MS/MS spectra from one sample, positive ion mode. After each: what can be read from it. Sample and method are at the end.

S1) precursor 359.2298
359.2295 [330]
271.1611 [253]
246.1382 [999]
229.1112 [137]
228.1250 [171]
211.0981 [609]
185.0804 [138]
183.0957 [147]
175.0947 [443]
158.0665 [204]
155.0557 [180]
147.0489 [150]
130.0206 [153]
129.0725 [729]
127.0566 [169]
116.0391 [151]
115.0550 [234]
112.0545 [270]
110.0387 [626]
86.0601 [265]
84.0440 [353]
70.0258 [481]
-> Small ions: 115.0550 C9H7+, 86.0601 C4H8NO+, 84.0440 C4H6NO+. Often a marker: 84.0440 (glutamate or glutamine fragment); isomers are possible. Observed at 0.4 min.

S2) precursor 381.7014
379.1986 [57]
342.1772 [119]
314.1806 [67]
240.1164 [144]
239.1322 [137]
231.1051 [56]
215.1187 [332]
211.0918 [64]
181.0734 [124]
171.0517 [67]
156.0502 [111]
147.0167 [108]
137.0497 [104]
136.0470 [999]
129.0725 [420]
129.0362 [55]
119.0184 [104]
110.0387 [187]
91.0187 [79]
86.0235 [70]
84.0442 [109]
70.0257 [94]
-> Small ions: 86.0235 C3H4NO2+, 84.0442 C4H6NO+. Observed at 0.5 min.

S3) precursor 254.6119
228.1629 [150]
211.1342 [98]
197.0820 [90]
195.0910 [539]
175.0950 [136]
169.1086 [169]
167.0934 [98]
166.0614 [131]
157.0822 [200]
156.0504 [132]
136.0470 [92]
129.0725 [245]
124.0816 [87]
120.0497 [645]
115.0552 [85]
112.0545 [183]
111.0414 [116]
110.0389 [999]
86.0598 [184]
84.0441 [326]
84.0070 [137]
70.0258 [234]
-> No confident match or formula. Observed at 0.5 min.

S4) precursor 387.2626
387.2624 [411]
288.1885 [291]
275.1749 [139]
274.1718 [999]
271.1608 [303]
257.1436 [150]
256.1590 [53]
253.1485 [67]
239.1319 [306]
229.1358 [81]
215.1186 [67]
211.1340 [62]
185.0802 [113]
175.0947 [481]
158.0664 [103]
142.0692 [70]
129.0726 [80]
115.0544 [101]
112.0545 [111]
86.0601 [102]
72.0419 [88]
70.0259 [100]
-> Small ions: 115.0544 C9H7+, 86.0601 C4H8NO+. Observed at 0.6 min.

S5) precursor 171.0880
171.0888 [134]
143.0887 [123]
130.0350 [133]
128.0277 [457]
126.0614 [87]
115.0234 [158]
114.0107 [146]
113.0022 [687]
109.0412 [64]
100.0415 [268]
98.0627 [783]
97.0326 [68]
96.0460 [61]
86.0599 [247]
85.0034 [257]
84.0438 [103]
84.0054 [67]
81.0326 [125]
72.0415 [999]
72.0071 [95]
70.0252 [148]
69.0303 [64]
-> Small ions: 86.0599 C4H8NO+, 84.0438 C4H6NO+. Observed at 0.9 min.

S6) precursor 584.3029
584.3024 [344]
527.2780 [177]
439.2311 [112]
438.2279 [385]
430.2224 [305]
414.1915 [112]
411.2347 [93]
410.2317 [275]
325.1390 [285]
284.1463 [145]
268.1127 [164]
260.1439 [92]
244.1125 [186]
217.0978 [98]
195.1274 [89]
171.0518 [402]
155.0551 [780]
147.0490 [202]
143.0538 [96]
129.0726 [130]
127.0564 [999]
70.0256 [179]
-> Unknown. Observed at 1.0 min.

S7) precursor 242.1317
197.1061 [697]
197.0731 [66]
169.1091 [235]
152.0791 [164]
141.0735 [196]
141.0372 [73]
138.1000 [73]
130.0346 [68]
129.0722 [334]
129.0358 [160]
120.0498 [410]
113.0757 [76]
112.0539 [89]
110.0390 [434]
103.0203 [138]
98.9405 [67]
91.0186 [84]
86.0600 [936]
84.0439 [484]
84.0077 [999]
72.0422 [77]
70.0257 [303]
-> Small ions: 86.0600 C4H8NO+, 84.0439 C4H6NO+. Often a marker: 84.0439 (glutamate or glutamine fragment); isomers are possible. Observed at 1.2 min.

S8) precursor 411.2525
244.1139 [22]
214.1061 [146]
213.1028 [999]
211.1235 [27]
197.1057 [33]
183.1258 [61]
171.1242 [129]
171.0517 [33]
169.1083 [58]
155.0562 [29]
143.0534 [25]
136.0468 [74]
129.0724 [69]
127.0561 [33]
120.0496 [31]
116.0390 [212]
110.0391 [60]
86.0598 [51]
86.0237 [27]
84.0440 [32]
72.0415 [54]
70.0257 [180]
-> Small ions: 169.1083 C7H13N4O+, 86.0598 C4H8NO+. Observed at 1.2 min.

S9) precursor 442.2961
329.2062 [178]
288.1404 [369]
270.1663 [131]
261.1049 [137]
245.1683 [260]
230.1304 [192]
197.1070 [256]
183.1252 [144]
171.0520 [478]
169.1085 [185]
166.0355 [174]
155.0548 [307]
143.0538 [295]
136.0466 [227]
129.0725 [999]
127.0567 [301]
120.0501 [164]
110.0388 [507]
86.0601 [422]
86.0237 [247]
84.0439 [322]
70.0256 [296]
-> Small ions: 86.0601 C4H8NO+, 86.0237 C3H4NO2+, 84.0439 C4H6NO+. Often a marker: 84.0439 (glutamate or glutamine fragment); isomers are possible. Observed at 1.5 min.

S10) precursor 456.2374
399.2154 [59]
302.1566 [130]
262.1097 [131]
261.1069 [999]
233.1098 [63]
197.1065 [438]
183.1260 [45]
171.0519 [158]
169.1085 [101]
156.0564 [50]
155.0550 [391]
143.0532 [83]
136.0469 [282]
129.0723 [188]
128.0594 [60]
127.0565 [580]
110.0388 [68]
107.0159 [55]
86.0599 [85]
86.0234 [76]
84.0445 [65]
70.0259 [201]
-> Small ions: 86.0599 C4H8NO+, 86.0234 C3H4NO2+, 84.0445 C4H6NO+. Observed at 1.6 min.

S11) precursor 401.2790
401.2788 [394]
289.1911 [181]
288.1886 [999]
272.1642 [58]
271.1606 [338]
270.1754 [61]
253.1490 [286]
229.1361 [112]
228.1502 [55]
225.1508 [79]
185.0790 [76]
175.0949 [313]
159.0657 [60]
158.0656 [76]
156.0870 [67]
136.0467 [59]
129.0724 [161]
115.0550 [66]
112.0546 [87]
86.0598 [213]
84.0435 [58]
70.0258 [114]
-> Small ions: 115.0550 C9H7+, 86.0598 C4H8NO+. Observed at 1.6 min.

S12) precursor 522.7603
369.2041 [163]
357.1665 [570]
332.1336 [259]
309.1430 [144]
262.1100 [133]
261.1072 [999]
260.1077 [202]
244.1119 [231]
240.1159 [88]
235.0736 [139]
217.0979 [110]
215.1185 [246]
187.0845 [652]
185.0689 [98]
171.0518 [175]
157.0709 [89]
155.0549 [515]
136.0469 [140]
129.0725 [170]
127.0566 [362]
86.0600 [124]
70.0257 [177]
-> Small ions: 86.0600 C4H8NO+. Observed at 1.8 min.

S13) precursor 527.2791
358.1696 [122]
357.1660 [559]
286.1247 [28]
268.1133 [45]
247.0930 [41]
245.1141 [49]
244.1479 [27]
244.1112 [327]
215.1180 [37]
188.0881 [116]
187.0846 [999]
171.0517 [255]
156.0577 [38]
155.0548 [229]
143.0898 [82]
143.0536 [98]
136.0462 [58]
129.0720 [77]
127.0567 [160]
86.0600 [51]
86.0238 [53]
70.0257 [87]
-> Small ions: 86.0600 C4H8NO+, 86.0238 C3H4NO2+. Observed at 1.8 min.

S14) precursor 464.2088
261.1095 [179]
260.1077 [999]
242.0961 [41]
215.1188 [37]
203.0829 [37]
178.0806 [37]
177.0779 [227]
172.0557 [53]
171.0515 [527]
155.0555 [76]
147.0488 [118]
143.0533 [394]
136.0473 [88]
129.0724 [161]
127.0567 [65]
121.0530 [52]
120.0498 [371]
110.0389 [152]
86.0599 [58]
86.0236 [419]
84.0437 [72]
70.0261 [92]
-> Small ions: 86.0599 C4H8NO+, 86.0236 C3H4NO2+, 84.0437 C4H6NO+. Observed at 1.8 min.

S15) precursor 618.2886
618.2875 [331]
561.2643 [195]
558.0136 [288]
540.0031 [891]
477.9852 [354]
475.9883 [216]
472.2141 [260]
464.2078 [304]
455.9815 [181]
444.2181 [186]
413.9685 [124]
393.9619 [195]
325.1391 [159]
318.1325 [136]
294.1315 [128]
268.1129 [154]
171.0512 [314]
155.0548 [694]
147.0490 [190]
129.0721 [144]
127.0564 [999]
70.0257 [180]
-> Unassigned. Observed at 1.9 min.

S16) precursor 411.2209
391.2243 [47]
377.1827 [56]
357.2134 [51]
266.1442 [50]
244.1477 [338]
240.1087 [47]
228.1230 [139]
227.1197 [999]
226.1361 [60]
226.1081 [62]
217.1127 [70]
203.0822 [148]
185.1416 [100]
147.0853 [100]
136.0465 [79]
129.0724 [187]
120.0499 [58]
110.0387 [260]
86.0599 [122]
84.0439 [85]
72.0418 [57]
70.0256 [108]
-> Small ions: 86.0599 C4H8NO+, 84.0439 C4H6NO+. Observed at 2.1 min.

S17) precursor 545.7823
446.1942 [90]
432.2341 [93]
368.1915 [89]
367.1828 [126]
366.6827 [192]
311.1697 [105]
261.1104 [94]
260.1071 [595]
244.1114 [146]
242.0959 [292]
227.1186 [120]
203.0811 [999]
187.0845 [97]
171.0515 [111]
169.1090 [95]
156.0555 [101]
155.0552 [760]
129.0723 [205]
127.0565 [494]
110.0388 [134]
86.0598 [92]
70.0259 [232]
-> Small ions: 156.0555 C9H6N3+, 86.0598 C4H8NO+. Observed at 2.1 min.

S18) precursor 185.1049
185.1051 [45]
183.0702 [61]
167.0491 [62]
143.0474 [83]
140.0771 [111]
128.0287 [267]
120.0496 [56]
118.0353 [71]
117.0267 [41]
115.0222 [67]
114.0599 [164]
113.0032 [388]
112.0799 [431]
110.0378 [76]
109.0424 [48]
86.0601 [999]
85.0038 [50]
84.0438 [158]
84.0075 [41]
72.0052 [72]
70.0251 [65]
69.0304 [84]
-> Small ions: 86.0601 C4H8NO+. Observed at 2.1 min.

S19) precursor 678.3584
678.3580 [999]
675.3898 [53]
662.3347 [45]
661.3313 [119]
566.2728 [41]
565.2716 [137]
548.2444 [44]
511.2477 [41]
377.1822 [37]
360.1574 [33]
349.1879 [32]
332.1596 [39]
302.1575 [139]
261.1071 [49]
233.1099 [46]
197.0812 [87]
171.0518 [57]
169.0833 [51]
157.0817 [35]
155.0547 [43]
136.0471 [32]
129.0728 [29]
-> Losses from the precursor: NH3 to 661.3313. Observed at 2.3 min.

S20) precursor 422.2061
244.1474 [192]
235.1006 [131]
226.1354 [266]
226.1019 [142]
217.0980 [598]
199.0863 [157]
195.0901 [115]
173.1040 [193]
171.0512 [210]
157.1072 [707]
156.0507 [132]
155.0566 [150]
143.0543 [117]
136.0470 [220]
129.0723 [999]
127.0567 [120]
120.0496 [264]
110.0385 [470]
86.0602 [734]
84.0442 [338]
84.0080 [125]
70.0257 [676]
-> Small ions: 86.0602 C4H8NO+, 84.0442 C4H6NO+, 84.0080 C3H2NO2+. Often a marker: 84.0442 (glutamate or glutamine fragment); isomers are possible. Observed at 2.3 min.

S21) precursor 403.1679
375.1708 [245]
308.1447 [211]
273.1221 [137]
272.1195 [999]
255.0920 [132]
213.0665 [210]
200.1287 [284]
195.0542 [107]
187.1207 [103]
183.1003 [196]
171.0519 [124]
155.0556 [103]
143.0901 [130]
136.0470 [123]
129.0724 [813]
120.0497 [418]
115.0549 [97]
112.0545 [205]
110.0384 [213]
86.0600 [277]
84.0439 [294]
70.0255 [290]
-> Losses from the precursor: CO to 375.1708. Small ions: 115.0549 C9H7+, 86.0600 C4H8NO+, 84.0439 C4H6NO+. Often a marker: 84.0439 (glutamate or glutamine fragment); isomers are possible. Observed at 2.4 min.

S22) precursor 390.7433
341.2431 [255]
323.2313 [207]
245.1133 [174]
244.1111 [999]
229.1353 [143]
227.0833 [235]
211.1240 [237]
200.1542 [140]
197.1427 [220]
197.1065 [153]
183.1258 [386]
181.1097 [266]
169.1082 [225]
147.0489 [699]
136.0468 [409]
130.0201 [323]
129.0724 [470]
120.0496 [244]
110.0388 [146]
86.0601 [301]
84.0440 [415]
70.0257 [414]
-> Small ions: 169.1082 C7H13N4O+, 86.0601 C4H8NO+, 84.0440 C4H6NO+. Often a marker: 84.0440 (glutamate or glutamine fragment); isomers are possible. Observed at 2.6 min.

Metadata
Sample origin: Paenibacillus
Mass spectrometer: impact HD
Medium: BHI
Material: bacterial culture extract
Time: 48 h
Dataset: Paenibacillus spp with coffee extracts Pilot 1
Keywords: Paenibacillus, Coffee
